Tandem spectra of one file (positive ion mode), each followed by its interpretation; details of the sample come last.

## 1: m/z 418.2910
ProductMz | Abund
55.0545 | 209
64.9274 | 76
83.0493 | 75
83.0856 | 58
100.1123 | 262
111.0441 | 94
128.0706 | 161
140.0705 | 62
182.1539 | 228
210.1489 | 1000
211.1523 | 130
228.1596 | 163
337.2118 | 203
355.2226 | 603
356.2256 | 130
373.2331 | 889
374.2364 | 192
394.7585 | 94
Neutral losses: C2H7N to 373.2331. Low-mass fragments fit 140.0705 C7H10NO2+, 128.0706 C6H10NO2+, 111.0441 C6H7O2+, 100.1123 C6H14N+, 83.0856 C6H11+, 83.0493 C5H7O+, 55.0545 C4H7+. Tentative formulas, best first: C20H40N3O6+ (score 0.64, explains 77%). Top candidate: [M+H]+ of C20H39N3O6. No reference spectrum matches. Eluted at 17.5 min. CE 53.

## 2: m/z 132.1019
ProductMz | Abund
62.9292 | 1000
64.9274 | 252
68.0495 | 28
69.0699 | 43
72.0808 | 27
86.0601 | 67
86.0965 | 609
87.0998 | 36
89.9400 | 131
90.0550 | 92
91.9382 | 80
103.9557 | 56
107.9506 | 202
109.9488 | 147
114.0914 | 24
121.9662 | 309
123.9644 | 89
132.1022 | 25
Neutral losses: CH2O2 to 86.0965. Likely formula C6H13NO2 ([M+H]+, ion C6H14NO2+). Much of the strong signal is not assigned to this ion. Eluted at 17.5 min. CE 53.

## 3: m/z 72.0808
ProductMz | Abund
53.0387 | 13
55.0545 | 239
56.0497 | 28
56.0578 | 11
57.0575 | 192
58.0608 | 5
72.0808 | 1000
Neutral losses: NH3 to 55.0545. Likely formula C4H9N ([M+H]+, ion C4H10N+). (p = 0.90). Eluted at 17.5 min. CE 53.
Ranked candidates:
Pyrrolidine, C1CCNC1 as [M+H]+: 0.24
1-amino-2-methylpropan-2-ol, CC(C)(O)CN as [M+H-H2O]+: 0.05
something else: 0.71

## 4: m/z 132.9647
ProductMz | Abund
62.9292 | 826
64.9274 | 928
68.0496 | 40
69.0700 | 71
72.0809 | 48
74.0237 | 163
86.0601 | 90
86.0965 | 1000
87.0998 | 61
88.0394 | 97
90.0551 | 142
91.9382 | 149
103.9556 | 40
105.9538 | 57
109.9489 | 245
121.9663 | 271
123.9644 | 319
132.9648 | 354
Formula: undetermined. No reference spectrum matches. Eluted at 17.5 min. CE 53.

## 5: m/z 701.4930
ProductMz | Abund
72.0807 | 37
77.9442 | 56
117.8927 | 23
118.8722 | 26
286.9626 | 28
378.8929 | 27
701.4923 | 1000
Ion formula probably C36H66N6NaO6+. This ion alone may not settle the call. Eluted at 17.6 min. CE 53.

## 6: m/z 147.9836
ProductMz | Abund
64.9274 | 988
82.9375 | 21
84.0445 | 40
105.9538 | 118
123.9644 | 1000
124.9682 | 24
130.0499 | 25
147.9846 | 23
Reads as inorganic or metal-containing ion. (p = 0.80). Eluted at 17.6 min. CE 53.

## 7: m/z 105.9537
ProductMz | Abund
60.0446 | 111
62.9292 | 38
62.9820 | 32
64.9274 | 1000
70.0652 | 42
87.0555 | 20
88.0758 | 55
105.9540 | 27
Formula: undetermined. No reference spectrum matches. Eluted at 17.6 min. CE 53.

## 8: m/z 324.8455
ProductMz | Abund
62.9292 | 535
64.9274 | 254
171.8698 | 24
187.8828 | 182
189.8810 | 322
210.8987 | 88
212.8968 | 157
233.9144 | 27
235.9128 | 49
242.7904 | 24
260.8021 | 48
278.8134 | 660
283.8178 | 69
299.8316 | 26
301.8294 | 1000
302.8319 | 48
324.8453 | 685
Reads as inorganic or metal-containing ion. (p = 0.80). Eluted at 17.6 min. CE 53.

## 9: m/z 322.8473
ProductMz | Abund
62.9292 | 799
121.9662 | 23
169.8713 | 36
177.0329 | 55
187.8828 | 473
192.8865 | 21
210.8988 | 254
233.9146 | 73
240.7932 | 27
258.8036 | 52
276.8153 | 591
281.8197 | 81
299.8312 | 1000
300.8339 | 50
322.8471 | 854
Reads as inorganic or metal-containing ion. (p = 0.80). Eluted at 17.6 min. CE 53.

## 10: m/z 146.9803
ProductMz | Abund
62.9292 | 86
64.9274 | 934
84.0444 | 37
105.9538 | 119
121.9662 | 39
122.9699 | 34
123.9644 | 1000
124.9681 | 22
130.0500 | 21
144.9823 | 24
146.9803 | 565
Reads as inorganic or metal-containing ion. (p = 0.80). Eluted at 17.6 min. CE 53.

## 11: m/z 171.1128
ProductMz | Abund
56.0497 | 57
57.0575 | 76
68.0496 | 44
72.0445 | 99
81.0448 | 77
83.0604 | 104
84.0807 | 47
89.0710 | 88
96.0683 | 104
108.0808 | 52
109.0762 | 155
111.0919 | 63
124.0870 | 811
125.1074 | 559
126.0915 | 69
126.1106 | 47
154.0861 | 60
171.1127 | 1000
Neutral losses: CH2O2 to 125.1074. Composition C8H15N2O2+; not identified further. Class: Carboxylic acids and derivatives. (p = 0.99). Eluted at 17.6 min. CE 53.

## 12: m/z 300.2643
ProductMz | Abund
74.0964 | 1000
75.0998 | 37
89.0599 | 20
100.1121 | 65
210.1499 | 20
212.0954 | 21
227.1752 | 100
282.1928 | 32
Low-mass fragments fit 100.1121 C6H14N+, 74.0964 C4H12N+. Tentative formulas, best first: C16H34N3O2+ (score 0.73, explains 65%). Top candidate: [M+H]+ of C16H33N3O2. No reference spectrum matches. Eluted at 17.6 min. CE 53.

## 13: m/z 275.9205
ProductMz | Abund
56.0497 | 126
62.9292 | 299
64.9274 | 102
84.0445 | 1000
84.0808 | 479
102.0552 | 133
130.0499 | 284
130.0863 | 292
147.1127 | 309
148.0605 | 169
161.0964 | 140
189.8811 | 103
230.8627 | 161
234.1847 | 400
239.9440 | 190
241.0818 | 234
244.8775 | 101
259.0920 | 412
Reads as inorganic or metal-containing ion. This scan alone may not settle the call. (p = 0.78). Eluted at 17.6 min. CE 53.

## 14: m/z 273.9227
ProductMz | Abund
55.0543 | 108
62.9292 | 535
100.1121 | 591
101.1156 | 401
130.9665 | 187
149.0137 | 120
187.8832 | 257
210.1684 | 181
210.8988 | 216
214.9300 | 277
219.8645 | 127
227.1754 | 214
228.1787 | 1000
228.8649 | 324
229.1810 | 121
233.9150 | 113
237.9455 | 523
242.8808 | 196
Reads as inorganic or metal-containing ion. (p = 0.80). Eluted at 17.6 min. CE 53.

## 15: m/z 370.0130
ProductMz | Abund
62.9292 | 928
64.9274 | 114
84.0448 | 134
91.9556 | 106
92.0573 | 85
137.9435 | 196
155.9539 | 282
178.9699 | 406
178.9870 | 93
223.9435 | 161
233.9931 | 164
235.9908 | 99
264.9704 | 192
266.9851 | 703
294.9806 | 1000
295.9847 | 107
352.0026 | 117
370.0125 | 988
Reads as inorganic or metal-containing ion. (p = 0.80). Eluted at 17.7 min. CE 53.

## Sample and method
Instrument: Thermo Q Exactive Orbitrap
Run type: pooled QC
Method: MS/MS positive mode
Run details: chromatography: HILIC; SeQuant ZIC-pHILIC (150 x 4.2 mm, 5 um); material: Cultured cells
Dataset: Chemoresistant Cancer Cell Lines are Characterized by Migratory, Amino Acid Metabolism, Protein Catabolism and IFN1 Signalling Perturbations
